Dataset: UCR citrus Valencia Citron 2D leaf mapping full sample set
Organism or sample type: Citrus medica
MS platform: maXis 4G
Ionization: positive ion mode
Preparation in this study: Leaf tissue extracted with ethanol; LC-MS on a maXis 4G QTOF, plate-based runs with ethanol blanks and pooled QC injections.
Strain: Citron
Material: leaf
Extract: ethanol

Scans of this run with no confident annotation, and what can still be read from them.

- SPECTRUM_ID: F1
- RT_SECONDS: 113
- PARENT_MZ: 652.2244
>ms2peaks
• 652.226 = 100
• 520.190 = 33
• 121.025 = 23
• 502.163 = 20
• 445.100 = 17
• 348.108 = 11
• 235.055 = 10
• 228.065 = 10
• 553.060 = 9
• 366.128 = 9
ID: Tentative composition C30H38NO15+. Another ion of the same compound would help confirm this. Estimated probability 0.68.
Assigned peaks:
- m/z 652.226 C30H38NO15+ precursor
- m/z 348.108 C17H18NO7+
- m/z 228.065 C13H10NO3+

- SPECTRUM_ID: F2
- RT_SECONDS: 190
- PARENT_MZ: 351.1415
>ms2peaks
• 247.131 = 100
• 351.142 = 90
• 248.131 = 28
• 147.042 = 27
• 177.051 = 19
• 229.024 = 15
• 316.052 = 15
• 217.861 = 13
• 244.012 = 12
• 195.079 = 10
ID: Tentative composition C16H24NaO7+. Estimated probability 0.61.
Assigned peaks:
- m/z 351.142 C16H24NaO7+ precursor
- m/z 195.079 C14H11O+ (loss of C2H13NaO6)
- m/z 177.051 C8H10NaO3+ (loss of C8H14O4)

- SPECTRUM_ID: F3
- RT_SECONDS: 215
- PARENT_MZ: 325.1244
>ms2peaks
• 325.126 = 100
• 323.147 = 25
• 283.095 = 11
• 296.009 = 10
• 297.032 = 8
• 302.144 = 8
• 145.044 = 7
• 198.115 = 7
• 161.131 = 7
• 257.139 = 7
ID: No confident match or formula.

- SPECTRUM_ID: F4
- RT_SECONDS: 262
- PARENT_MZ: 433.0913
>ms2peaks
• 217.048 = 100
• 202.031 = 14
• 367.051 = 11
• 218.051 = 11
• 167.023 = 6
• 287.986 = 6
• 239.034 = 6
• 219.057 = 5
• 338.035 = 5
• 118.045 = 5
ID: Likely formula C12H8O4 ([2M+H]+, ion C24H17O8+). Likely class: Coumarins and derivatives. Another ion of the same compound would help confirm this. Estimated probability 0.89.
Assigned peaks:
- m/z 217.048 C12H9O4+

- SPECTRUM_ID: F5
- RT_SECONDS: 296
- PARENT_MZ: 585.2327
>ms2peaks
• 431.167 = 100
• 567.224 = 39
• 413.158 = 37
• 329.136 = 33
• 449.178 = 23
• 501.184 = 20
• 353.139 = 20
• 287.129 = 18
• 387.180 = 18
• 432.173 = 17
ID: Mass differences fit H2O to 567.224.
